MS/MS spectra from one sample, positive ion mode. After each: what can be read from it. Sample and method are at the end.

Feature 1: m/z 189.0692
189.0691 100 C7H13N2O2S+ (precursor)
171.0584 11 C7H11N2OS+ (loss of H2O)
147.0139 2
146.0448 2
144.1017 2
144.0653 4
130.0861 4 C6H12NO2+ (loss of CHNS)
130.0496 1
128.0705 2 C6H10NO2+ (loss of CH3NS)
126.0912 3 C7H12NO+ (loss of HNOS)
117.0479 17 C4H9N2S+ (loss of C3H4O2)
116.0705 3 C5H10NO2+ (loss of C2H3NS)
115.0864 1 C5H11N2O+ (loss of C2H2OS)
102.0549 2 C4H8NO2+ (loss of C3H5NS)
100.0392 3 C4H6NO2+ (loss of C3H7NS)
86.0963 6 C5H12N+
84.9596 2
84.0807 3 C5H10N+
73.0283 2 C3H5O2+
72.0807 4 C4H10N+
70.0651 6 C4H8N+
56.9650 2
Result: Likely formula C7H12N2O2S ([M+H]+, ion C7H13N2O2S+). RT = 18 s

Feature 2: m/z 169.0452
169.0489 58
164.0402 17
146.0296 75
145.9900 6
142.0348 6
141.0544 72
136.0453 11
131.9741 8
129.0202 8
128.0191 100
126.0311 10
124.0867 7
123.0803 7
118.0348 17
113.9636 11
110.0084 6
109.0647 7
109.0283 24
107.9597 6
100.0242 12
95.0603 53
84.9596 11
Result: Formula: undetermined. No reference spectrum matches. RT = 19 s

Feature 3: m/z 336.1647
336.1638 24 C14H26NO8+ (precursor)
318.1297 3
293.1784 3
292.1751 32 C13H26NO6+ (loss of CO2)
276.1805 9
264.1803 14 C12H26NO5+ (loss of C2O3)
220.1177 4 C9H18NO5+
189.1115 3
187.0965 7 C9H15O4+
161.0998 3
160.0966 75 C7H14NO3+
159.1014 6 C8H15O3+
148.0966 16 C6H14NO3+
145.0859 5 C7H13O3+
130.0862 13 C6H12NO2+
112.0757 4
102.0546 3
100.0758 2
99.0803 8 C6H11O+
88.0756 100 C4H10NO+
81.0698 5 C6H9+
70.0651 8 C4H8N+
Result: Ion formula probably C14H26NO8+. RT = 31 s

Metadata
Source given for the study: built environment
Mass spectrometer: Q Exactive
Study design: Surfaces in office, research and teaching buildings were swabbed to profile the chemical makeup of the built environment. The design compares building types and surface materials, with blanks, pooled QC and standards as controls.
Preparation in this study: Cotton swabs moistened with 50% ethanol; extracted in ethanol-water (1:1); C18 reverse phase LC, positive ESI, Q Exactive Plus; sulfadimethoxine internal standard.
Extract: 50% ethanol
Method: C18 positive ESI Q Exactive Plus
Setting: office building
Material: wood surface swab
Surface location: couch_Rarmrest
Dataset: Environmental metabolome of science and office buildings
Tags: built environment
Repository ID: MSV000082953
